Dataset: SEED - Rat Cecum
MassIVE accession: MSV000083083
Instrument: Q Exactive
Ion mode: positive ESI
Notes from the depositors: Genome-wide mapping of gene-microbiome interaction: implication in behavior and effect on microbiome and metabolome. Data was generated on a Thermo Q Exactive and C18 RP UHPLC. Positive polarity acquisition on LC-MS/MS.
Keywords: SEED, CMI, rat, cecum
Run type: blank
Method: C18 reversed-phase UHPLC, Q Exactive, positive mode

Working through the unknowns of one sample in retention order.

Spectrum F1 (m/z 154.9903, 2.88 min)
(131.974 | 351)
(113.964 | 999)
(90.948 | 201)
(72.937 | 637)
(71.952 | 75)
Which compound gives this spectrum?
Reads as inorganic or metal-containing ion.

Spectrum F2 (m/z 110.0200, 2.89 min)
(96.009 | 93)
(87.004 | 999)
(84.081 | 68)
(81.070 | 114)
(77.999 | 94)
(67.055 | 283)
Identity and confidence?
Probably not a sample metabolite as such: magnesium adduct ion, MgC2H4N3O+. This scan alone may not settle the call.

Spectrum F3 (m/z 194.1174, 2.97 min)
(194.117 | 999) C11H16NO2+ precursor
(136.047 | 34)
(135.044 | 628) C8H7O2+ loss of C3H9N
(130.989 | 99)
(112.979 | 129)
(111.968 | 69)
(107.049 | 53) C7H7O+ loss of C4H9NO
(71.952 | 284)
(58.066 | 173) C3H8N+
Best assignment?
Ion C11H16NO2+, likely [M]+ of C11H16NO2; structure open.
Chance of each structure for C11H16NO2 [M]+: (4-carboxyphenyl)methyl-trimethylazanium, C[N+](C)(C)Cc1ccc(C(=O)O)cc1: 48%; (3-carboxyphenyl)methyl-trimethylazanium, C[N+](C)(C)Cc1cccc(C(=O)O)c1: 3%; none of these: 49%

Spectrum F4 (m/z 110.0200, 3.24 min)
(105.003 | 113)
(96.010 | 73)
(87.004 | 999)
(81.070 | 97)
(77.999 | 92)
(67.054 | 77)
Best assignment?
Probably not a sample metabolite as such: magnesium adduct ion, MgC2H4N3O+. This scan alone may not settle the call.

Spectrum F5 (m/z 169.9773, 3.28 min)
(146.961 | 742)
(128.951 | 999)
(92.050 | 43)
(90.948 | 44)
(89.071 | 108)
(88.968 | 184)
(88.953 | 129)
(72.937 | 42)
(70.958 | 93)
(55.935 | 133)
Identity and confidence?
Reads as inorganic or metal-containing ion.

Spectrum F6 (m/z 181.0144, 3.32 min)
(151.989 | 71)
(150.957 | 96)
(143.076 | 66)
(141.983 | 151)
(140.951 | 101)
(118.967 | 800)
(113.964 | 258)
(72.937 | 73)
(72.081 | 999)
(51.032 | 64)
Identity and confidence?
Reads as inorganic or metal-containing ion.

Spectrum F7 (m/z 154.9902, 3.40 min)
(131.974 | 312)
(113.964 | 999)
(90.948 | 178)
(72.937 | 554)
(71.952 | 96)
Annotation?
Reads as inorganic or metal-containing ion.

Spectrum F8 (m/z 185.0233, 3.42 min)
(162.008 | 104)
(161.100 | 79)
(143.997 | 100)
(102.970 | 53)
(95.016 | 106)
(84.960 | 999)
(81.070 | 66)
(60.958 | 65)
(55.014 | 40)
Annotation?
Reads as inorganic or metal-containing ion.
